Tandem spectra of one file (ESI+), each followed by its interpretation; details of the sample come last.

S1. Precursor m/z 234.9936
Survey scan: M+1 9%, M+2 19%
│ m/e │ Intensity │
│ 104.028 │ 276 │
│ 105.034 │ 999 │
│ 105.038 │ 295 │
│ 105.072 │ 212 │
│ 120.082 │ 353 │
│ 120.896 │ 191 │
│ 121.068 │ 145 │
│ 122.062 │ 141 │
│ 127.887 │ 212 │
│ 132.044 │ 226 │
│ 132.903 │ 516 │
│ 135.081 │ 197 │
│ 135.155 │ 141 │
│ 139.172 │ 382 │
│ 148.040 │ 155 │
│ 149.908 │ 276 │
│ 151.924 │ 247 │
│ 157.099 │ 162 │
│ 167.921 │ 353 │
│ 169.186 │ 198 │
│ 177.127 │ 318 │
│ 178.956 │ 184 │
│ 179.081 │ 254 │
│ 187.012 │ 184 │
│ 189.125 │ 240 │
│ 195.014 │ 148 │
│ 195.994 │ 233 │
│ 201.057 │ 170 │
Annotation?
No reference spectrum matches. No confident formula. Retention 250 s. CE 15.

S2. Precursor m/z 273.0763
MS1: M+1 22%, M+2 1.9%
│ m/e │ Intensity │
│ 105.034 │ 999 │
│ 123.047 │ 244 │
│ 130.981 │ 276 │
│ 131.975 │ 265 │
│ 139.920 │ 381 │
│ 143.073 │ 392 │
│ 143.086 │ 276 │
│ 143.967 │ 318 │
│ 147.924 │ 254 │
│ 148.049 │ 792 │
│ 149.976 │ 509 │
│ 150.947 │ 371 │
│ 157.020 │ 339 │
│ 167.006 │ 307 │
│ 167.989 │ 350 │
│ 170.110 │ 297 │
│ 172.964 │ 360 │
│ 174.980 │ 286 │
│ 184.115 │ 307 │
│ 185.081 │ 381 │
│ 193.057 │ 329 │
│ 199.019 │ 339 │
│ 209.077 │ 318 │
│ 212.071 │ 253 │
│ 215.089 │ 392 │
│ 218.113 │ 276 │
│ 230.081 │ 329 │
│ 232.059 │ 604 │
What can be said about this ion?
Ion formula C15H13O5+; adduct and structure open. This scan alone may not settle the call. Much of the strong signal is not assigned to this ion. Retention 248 s. CE 15.

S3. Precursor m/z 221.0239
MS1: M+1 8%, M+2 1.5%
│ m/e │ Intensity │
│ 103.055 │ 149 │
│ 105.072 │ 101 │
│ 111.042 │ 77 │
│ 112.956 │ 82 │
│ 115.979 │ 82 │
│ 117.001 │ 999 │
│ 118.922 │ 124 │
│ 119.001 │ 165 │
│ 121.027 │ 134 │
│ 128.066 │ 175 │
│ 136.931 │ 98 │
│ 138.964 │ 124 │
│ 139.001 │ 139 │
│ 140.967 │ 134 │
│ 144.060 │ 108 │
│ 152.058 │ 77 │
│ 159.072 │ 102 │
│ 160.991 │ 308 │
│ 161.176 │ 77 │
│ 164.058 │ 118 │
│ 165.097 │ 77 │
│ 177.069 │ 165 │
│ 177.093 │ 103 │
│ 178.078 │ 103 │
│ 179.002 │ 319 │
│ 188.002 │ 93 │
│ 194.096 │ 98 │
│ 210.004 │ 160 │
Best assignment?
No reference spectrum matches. No confident formula. Retention 246 s. CE 15.

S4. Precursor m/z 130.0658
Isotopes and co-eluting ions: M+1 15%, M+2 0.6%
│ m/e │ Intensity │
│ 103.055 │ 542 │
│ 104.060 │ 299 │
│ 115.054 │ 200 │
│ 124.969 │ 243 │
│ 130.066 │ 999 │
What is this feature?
Tentative composition C9H8N+. Retention 231 s. CE 15.

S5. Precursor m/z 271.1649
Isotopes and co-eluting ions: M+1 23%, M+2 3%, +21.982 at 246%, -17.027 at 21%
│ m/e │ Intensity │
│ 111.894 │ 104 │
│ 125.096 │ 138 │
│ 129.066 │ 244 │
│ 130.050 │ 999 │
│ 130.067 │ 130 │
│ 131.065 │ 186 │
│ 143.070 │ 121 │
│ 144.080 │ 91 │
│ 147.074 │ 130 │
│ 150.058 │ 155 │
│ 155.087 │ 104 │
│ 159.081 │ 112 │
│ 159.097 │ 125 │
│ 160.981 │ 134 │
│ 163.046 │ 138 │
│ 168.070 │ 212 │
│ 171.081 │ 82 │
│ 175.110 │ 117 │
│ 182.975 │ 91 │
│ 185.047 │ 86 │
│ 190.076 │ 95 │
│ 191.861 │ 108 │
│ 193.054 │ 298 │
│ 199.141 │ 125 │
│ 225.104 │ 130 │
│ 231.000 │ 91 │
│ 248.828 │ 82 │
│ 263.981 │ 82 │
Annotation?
Tentative composition C13H23N2O4+. This scan alone may not settle the call. Much of the strong signal is not assigned to this ion. Retention 263 s. CE 15.

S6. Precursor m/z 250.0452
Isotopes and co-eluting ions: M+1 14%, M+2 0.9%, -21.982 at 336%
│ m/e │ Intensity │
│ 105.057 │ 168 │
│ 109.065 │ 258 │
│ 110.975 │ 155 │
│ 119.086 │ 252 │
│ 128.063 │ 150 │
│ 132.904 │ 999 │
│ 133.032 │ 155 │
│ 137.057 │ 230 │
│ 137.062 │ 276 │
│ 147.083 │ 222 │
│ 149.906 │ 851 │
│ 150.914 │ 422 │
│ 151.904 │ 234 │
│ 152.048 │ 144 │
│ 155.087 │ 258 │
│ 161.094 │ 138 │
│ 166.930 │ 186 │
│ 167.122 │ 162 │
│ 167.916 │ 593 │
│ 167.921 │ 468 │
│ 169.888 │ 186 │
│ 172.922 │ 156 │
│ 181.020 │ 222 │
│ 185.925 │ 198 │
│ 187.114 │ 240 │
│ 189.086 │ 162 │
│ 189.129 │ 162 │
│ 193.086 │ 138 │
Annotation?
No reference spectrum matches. No confident formula. Retention 240 s. CE 15.

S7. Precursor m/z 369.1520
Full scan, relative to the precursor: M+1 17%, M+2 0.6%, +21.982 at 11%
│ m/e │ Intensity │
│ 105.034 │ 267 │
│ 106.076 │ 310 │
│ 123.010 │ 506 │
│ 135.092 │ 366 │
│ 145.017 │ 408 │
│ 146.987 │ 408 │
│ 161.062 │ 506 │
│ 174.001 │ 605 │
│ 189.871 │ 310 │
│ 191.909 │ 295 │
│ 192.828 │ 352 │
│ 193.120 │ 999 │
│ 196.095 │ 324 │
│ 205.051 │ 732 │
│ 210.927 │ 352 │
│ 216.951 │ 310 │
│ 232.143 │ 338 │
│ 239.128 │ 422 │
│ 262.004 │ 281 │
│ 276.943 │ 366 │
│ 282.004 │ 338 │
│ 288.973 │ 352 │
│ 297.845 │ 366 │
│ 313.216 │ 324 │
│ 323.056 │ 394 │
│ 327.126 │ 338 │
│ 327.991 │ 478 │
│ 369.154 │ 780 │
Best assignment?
Tentative composition C16H26NaO8+. This scan alone may not settle the call. Much of the strong signal is not assigned to this ion. Retention 242 s. CE 15.

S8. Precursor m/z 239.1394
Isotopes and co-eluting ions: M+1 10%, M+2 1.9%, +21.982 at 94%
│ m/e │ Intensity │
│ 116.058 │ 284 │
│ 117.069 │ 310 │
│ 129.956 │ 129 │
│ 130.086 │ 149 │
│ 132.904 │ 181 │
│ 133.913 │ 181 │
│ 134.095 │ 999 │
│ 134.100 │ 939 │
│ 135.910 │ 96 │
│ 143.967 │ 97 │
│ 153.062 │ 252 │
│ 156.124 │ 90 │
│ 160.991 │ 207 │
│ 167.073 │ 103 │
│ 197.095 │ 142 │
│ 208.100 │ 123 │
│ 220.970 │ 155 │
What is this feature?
Ion formula C12H19N2O3+; adduct and structure open. This scan alone may not settle the call. Much of the strong signal is not assigned to this ion. Retention 259 s. CE 15.

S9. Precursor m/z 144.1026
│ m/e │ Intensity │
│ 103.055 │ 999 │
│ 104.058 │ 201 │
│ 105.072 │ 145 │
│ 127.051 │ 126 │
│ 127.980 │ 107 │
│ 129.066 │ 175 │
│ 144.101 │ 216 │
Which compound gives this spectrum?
Tentative composition C7H14NO2+. This scan alone may not settle the call. Much of the strong signal is not assigned to this ion. The spectrum may be mixed. Retention 235 s. CE 15.

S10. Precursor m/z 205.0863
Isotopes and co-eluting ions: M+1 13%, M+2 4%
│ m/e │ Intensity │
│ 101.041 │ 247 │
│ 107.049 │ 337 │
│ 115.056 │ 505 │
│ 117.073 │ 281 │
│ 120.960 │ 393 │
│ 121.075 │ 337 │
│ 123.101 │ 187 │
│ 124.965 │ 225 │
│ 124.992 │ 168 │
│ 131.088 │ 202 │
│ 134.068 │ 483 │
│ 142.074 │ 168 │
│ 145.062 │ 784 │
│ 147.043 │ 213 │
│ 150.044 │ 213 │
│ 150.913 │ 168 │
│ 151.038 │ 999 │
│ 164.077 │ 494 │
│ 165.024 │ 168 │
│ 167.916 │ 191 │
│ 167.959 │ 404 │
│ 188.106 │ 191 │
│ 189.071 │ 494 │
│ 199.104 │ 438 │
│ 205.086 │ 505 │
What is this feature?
Tentative composition C12H13O3+. This scan alone may not settle the call. Much of the strong signal is not assigned to this ion. Retention 224 s. CE 15.

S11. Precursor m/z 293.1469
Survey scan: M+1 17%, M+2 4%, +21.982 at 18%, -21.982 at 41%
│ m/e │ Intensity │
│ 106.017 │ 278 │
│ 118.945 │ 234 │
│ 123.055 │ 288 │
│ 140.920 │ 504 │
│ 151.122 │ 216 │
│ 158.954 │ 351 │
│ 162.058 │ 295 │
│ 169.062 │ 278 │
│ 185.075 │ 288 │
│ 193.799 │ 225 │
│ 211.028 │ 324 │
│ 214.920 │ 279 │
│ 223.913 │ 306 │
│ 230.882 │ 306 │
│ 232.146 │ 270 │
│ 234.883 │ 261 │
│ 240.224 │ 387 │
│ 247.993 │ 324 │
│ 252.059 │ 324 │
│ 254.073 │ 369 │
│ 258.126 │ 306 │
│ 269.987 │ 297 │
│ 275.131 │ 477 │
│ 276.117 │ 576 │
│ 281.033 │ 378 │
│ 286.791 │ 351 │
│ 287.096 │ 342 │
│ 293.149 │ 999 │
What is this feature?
Tentative composition C13H22N2NaO4+. Another ion of the same compound would help confirm this. Much of the strong signal is not assigned to this ion. Retention 261 s. CE 15.

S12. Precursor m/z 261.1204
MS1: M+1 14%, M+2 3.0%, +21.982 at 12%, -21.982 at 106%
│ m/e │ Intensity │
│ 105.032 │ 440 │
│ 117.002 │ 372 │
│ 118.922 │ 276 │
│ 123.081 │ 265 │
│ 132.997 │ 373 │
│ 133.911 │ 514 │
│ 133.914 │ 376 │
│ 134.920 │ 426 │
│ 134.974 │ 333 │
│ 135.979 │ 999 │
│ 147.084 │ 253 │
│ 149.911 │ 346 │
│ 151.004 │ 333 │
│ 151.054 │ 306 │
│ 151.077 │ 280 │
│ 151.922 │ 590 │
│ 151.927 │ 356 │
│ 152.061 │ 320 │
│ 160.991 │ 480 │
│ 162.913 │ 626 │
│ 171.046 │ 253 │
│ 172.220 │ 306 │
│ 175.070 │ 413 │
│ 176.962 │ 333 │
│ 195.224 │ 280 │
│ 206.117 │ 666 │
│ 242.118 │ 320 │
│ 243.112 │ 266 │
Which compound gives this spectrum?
Ion formula C12H18N2NaO3+; adduct and structure open. Another ion of the same compound would help confirm this. Much of the strong signal is not assigned to this ion. Retention 260 s. CE 15.

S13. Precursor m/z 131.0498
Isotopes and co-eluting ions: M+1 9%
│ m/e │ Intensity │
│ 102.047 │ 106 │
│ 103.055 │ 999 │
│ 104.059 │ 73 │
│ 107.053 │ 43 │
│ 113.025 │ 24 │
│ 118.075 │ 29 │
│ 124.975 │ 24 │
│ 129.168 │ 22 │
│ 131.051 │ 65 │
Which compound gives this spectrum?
Ion formula C9H7O+; adduct and structure open. This scan alone may not settle the call. Estimated probability 0.95. Retention 237 s. CE 15.
Peaks:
103.055 C8H7+ loss of CO

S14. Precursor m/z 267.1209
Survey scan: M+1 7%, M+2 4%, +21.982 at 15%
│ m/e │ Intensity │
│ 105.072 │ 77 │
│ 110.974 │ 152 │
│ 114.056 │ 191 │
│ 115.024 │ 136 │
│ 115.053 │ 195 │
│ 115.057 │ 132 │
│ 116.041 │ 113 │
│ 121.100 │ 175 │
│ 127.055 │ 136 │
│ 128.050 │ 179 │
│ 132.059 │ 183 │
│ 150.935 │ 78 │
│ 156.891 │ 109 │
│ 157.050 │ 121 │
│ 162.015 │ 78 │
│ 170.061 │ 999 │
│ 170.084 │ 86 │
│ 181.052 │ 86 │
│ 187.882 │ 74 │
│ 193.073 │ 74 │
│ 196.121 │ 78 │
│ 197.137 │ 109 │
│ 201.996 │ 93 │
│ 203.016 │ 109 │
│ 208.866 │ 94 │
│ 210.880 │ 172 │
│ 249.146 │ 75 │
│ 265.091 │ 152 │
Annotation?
Ion formula C14H19O5+; adduct and structure open. This scan alone may not settle the call. Much of the strong signal is not assigned to this ion. Retention 223 s. CE 15.

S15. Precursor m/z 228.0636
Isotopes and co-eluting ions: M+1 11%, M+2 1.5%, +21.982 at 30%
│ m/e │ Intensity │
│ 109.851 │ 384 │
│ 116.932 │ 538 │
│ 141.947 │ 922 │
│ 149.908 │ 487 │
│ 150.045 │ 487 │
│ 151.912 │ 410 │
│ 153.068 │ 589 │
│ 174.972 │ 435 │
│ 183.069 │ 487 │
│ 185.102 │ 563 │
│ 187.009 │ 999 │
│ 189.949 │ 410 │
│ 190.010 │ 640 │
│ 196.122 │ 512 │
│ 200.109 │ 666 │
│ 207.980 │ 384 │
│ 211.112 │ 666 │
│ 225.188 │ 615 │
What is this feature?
Tentative composition C8H11N4O2S+. What was isolated is the M+1 isotope of that ion. Retention 239 s. CE 15.

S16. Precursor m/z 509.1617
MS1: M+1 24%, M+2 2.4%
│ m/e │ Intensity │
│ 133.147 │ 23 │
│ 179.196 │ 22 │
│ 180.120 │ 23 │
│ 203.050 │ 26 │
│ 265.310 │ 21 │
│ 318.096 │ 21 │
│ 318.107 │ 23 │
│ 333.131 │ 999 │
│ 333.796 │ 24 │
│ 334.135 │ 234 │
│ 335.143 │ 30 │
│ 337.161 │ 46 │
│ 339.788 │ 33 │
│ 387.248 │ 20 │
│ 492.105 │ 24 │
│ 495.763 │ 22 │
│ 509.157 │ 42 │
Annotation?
Tentative composition C22H30NaO12+. This scan alone may not settle the call. Estimated probability 0.84. Retention 258 s. CE 15.
Peaks:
333.131 C16H22NaO6+
337.161 C16H26NaO6+

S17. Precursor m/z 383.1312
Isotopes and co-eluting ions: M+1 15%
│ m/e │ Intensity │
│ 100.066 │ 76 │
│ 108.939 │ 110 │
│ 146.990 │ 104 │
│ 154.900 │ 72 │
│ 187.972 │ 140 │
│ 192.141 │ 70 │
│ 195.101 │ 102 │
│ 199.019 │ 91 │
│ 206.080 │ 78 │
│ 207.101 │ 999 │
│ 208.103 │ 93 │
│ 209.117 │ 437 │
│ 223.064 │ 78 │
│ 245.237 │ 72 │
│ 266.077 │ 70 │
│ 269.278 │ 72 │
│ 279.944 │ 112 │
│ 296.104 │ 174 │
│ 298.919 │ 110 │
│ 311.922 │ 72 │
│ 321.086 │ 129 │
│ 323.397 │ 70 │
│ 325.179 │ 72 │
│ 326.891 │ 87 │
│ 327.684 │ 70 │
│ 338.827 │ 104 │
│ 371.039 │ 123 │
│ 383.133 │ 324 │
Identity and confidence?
Tentative composition C16H24NaO9+. Estimated probability 0.58. Retention 233 s. CE 15.
Peaks:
146.990 C2H4NaO6+
195.101 C11H15O3+
207.101 C12H15O3+
209.117 C12H17O3+
383.133 C16H24NaO9+ precursor

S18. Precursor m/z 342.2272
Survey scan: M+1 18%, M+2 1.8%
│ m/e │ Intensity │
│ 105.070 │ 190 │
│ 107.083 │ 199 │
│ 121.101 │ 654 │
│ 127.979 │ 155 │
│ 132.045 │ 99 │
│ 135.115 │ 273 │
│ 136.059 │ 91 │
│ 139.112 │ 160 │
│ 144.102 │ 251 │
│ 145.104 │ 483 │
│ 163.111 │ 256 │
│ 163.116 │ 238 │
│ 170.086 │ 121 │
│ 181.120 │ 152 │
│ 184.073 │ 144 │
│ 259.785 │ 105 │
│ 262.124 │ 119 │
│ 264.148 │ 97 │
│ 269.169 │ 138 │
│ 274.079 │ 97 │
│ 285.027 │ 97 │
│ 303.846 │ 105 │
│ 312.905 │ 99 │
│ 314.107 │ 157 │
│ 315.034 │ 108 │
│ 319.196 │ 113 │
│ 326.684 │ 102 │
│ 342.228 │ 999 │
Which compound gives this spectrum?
Tentative composition C18H32NO5+. Retention 225 s. CE 15.

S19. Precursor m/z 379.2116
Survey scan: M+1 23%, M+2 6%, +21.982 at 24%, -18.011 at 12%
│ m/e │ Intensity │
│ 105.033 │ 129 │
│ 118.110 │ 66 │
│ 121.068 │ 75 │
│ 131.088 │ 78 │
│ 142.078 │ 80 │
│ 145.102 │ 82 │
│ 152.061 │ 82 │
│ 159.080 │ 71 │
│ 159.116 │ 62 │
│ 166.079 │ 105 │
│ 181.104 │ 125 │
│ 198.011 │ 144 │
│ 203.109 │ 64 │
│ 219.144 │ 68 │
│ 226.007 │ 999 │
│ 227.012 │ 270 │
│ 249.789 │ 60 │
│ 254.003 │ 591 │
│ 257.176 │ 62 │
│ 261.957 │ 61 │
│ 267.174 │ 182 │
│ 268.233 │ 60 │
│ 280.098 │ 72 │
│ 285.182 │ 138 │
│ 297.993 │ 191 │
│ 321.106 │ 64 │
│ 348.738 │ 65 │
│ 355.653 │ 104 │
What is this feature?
Tentative composition C21H31O6+. Much of the strong signal is not assigned to this ion. Retention 250 s. CE 15.

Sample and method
Mass spectrometer: Waters SYNAPT G2-S
